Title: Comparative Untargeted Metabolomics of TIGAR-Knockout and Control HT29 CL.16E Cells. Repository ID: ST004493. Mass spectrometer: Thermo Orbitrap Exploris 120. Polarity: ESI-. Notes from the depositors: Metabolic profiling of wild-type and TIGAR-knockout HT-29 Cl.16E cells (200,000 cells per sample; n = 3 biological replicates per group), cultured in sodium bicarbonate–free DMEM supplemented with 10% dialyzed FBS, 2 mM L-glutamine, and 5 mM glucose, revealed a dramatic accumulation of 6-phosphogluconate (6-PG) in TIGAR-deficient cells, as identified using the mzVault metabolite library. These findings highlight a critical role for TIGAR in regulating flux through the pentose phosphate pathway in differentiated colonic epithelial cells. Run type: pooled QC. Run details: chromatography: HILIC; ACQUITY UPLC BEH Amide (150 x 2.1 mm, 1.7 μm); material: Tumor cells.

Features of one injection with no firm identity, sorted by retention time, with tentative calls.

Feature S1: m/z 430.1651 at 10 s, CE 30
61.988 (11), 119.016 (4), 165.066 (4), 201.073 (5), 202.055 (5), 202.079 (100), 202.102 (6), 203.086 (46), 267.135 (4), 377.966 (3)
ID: Tentative formulas, best first: C18H28N3O7S- (score 0.32, explains 87%). The spectrum may be mixed.

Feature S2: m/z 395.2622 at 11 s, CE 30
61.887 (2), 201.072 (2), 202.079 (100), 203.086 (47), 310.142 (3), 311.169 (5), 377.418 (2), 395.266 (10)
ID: Tentative formulas, best first: C23H39O3S- (score 0.44, explains 76%). The spectrum may be mixed.

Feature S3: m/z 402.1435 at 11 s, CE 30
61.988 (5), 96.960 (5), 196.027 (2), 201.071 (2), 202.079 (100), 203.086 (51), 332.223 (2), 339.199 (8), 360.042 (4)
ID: Unassigned. The spectrum may be mixed.

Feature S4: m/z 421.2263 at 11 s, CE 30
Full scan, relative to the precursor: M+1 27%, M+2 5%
61.988 (3), 80.965 (100, HO3S-), 202.079 (21), 203.086 (11), 421.224 (12, C20H37O7S- (precursor))
ID: Likely Docusate, CCCCC(CC)COC(=O)CC(C(=O)OCC(CC)CCCC)S(=O)(=O)O or a close isomer (C20H38O7S, [M-H]-). Class: Fatty Acyls.
Possible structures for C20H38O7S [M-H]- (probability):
- Docusate, CCCCC(CC)COC(=O)CC(C(=O)OCC(CC)CCCC)S(=O)(=O)O (0.27)
- 1,4-dioctoxy-1,4-dioxobutane-2-sulfonic acid, CCCCCCCCOC(=O)CC(C(=O)OCCCCCCCC)S(=O)(=O)O (0.06)
- 1,4-di(octan-4-yloxy)-1,4-dioxobutane-2-sulfonic acid, CCCCC(CCC)OC(=O)CC(C(=O)OC(CCC)CCCC)S(=O)(=O)O (0.05)
- 2,3-bis(2-ethylhexyl)-2-sulfobutanedioic acid, CCCCC(CC)CC(C(=O)O)C(CC(CC)CCCC)(C(=O)O)S(=O)(=O)O (0.04)
- 1,4-di(octan-3-yloxy)-1,4-dioxobutane-2-sulfonic acid, CCCCCC(CC)OC(=O)CC(C(=O)OC(CC)CCCCC)S(=O)(=O)O (0.04)
- none of these (0.54)

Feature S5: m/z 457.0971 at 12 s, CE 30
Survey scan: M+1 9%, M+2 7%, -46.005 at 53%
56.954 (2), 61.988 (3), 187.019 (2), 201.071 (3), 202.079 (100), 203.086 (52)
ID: Tentative formulas, best first: C19H21O13- (score 0.27, explains 87%); C24H17N4O4S- (score 0.22, explains 94%).

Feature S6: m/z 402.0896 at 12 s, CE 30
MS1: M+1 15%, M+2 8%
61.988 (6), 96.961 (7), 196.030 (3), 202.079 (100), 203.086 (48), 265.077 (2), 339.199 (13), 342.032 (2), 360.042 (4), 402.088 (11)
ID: Tentative formulas, best first: C16H21ClN3O5S- (score 0.19, explains 86%).

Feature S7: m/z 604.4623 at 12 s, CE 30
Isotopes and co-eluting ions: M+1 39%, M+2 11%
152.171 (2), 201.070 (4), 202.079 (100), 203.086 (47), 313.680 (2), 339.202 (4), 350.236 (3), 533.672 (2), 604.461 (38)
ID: Ion formula probably C33H66NO6S-. This scan alone may not settle the call.

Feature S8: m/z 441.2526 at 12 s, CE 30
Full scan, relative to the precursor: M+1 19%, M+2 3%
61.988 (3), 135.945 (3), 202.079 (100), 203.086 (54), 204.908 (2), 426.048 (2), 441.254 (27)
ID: Tentative formulas, best first: C22H38N2O5P- (score 0.08, explains 76%).

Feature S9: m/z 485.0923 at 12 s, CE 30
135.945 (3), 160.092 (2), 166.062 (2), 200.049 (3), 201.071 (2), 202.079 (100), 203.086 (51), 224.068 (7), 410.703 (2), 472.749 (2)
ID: Tentative formulas, best first: C25H17N4O5S- (score 0.31, explains 85%). The spectrum may be mixed.

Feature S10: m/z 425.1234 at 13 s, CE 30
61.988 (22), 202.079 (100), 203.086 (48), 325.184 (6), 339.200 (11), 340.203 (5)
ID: Tentative formulas, best first: C15H25N2O10S- (score 0.15, explains 67%). The spectrum may be mixed.

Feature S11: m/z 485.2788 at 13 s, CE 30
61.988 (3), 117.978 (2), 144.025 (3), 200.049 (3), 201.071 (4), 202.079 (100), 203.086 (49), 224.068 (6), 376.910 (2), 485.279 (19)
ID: Tentative formulas, best first: C24H42N2O6P- (score 0.14, explains 86%). The spectrum may be mixed.

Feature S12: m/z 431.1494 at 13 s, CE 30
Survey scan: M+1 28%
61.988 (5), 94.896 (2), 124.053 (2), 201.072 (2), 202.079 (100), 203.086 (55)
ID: Tentative formulas, best first: C18H27N2O8S- (score 0.48, explains 94%).

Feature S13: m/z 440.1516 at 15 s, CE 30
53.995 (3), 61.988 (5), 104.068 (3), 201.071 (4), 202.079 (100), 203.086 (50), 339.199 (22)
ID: Tentative formulas, best first: C27H22NO5- (score 0.08, explains 72%). The spectrum may be mixed.

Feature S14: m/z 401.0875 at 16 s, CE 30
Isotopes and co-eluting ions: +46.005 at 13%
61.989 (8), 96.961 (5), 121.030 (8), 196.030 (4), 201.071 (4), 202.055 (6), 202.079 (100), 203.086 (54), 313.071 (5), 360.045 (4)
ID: No confident match or formula.

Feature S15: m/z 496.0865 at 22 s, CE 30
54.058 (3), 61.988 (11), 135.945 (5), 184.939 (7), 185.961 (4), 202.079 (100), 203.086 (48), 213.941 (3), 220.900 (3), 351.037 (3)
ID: Probably not a sample metabolite as such: copper adduct ion, CuC18H27NO11-. The spectrum may be mixed.

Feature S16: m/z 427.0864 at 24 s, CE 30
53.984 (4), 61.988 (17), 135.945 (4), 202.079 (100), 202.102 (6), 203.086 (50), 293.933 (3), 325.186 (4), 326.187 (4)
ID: Unknown. The spectrum may be mixed.

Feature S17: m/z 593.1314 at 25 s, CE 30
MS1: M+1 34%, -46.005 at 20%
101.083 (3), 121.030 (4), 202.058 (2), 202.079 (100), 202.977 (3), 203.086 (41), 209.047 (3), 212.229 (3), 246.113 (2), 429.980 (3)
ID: Unknown.

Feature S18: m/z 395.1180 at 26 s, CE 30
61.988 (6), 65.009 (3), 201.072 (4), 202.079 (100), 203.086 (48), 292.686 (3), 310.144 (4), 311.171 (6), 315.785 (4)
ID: Tentative formulas, best first: C20H19N4O3S- (score 0.31, explains 68%). The spectrum may be mixed.

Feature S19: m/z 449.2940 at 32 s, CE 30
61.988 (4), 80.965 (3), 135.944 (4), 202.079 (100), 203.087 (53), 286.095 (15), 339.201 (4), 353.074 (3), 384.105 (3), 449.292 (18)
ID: Tentative formulas, best first: C23H45O6S- (score 0.23, explains 53%). The spectrum may be mixed.

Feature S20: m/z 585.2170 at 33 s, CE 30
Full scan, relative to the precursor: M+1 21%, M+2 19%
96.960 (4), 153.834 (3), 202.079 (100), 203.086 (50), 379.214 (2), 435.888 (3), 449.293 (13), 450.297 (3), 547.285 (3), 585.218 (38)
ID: Tentative formulas, best first: C32H33N4O5S- (score 0.10, explains 66%).

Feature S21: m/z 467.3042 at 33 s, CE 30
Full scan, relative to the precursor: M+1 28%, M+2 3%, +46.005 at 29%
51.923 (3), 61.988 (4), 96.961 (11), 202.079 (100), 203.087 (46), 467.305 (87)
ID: Tentative formulas, best first: C23H47O7S- (score 0.18, explains 84%); C25H44N2O4P- (score 0.16, explains 78%).

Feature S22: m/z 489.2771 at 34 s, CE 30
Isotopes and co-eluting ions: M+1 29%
283.110 (100, C14H20O4P-), 284.113 (9), 443.013 (3), 489.272 (3, C28H42O5P- (precursor))
ID: C28H42O5P-; most likely C28H43O5P as [M-H]-. No structure assigned.

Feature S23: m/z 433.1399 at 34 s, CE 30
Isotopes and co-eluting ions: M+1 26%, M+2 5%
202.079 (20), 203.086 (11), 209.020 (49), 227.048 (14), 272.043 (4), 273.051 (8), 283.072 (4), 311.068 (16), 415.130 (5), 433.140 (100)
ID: Losses from the precursor: H2O to 415.130. Tentative formulas, best first: C16H25N4O8S- (score 0.28, explains 89%).

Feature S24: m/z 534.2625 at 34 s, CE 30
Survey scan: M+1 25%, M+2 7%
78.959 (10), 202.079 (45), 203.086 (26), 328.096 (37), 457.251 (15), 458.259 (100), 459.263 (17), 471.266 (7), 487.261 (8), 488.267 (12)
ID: Tentative formulas, best first: C28H41NO7P- (score 0.73, explains 93%). Top candidate: [M-H]- of C28H42NO7P. If C28H41NO7P-: fragment formulas: 457.251 C27H38O4P-, 328.096 C14H19NO6P-, 78.959 O3P-.

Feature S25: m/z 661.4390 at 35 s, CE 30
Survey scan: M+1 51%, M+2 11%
202.079 (6), 203.086 (3), 473.281 (1, C28H42O4P-), 661.439 (100, C42H62O4P- (precursor))
ID: Ion formula probably C42H62O4P-.
Possible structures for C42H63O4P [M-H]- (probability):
- tris(2,6-ditert-butylphenyl) phosphate, CC(C)(C)c1cccc(C(C)(C)C)c1OP(=O)(Oc1c(C(C)(C)C)cccc1C(C)(C)C)Oc1c(C(C)(C)C)cccc1C(C)(C)C (0.27)
- tris(2,3-ditert-butylphenyl) phosphate, CC(C)(C)c1cccc(OP(=O)(Oc2cccc(C(C)(C)C)c2C(C)(C)C)Oc2cccc(C(C)(C)C)c2C(C)(C)C)c1C(C)(C)C (0.13)
- tris[1-(2-tert-butylphenyl)butyl] phosphate, CCCC(OP(=O)(OC(CCC)c1ccccc1C(C)(C)C)OC(CCC)c1ccccc1C(C)(C)C)c1ccccc1C(C)(C)C (0.13)
- none of these (0.47)

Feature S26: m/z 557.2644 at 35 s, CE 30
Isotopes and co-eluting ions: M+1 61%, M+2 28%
202.079 (20), 203.086 (8), 265.148 (2), 473.282 (100, C28H42O4P- loss of CHNaO3), 474.286 (12)
ID: C29H43NaO7P-; most likely C28H43O5P as [M-H+HCOONa]-. No structure assigned. Another ion of the same compound would help confirm this.

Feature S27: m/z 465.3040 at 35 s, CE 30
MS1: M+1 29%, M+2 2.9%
51.924 (8), 96.960 (100, HO4S-), 97.959 (3), 98.956 (28), 98.964 (6), 202.079 (15), 203.086 (7)
ID: [M-H]- of C27H46O4S; a weak lead is cholesterol sulfate, CC(C)CCCC(C)C1CCC2C3CC=C4CC(OS(=O)(=O)O)CCC4(C)C3CCC12C or something close to it.
Possible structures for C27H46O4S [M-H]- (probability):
- cholesterol sulfate, CC(C)CCCC(C)C1CCC2C3CC=C4CC(OS(=O)(=O)O)CCC4(C)C3CCC12C (0.49)
- none of these (0.51)

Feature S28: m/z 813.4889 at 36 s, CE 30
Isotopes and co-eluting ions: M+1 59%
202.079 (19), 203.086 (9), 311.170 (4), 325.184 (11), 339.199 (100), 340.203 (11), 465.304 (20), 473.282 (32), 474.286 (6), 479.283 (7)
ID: Composition C41H75NaO12P-; not identified further. Another ion of the same compound would help confirm this.

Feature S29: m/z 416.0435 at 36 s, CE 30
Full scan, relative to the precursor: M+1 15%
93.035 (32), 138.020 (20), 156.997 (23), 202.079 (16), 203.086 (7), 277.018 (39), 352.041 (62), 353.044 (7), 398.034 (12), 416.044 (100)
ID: Losses from the precursor: H2O to 398.034.

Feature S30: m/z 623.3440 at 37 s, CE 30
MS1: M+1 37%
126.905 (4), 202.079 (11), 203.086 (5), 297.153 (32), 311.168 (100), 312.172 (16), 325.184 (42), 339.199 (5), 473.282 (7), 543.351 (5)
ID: Possibly a dimer of the ion at 311.168. Tentative formulas, best first: C34H47N4O7- (score 0.09, explains 89%).

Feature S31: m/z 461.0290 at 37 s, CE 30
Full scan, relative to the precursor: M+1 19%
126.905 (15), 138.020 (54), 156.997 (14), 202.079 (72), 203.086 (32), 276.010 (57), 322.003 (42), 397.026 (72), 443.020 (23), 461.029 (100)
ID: Losses from the precursor: H2O to 443.020. Tentative formulas, best first: C19H13N2O10S- (score 0.35, explains 81%).

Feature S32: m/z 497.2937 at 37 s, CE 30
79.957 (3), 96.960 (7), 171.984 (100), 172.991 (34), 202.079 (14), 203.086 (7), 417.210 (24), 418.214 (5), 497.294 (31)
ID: Tentative formulas, best first: C27H45O6S- (score 0.74, explains 84%). Top candidate: [M-H]- of C27H46O6S. If C27H45O6S-: peaks explained: 417.210 C24H33O4S-, 172.991 C6H5O4S-, 96.960 HO4S-. The spectrum may be mixed.

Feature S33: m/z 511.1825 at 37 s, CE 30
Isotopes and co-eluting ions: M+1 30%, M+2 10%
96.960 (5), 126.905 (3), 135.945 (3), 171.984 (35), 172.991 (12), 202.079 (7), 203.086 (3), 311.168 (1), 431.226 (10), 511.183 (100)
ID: Losses from the precursor: SO3 to 431.226. Tentative formulas, best first: C25H35O7S2- (score 0.10, explains 79%).

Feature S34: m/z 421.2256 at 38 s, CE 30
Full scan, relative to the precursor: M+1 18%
80.965 (100, HO3S-), 96.961 (2), 202.079 (69), 203.086 (35), 256.080 (2), 297.151 (2), 315.252 (2), 366.112 (2)
ID: Likely Docusate, CCCCC(CC)COC(=O)CC(C(=O)OCC(CC)CCCC)S(=O)(=O)O or a close isomer (C20H38O7S, [M-H]-). Class: Fatty Acyls.
Possible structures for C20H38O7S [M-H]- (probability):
- Docusate, CCCCC(CC)COC(=O)CC(C(=O)OCC(CC)CCCC)S(=O)(=O)O (0.27)
- 1,4-dioctoxy-1,4-dioxobutane-2-sulfonic acid, CCCCCCCCOC(=O)CC(C(=O)OCCCCCCCC)S(=O)(=O)O (0.06)
- 1,4-di(octan-4-yloxy)-1,4-dioxobutane-2-sulfonic acid, CCCCC(CCC)OC(=O)CC(C(=O)OC(CCC)CCCC)S(=O)(=O)O (0.05)
- 2,3-bis(2-ethylhexyl)-2-sulfobutanedioic acid, CCCCC(CC)CC(C(=O)O)C(CC(CC)CCCC)(C(=O)O)S(=O)(=O)O (0.04)
- 1,4-di(octan-3-yloxy)-1,4-dioxobutane-2-sulfonic acid, CCCCCC(CC)OC(=O)CC(C(=O)OC(CC)CCCCC)S(=O)(=O)O (0.04)
- none of these (0.54)
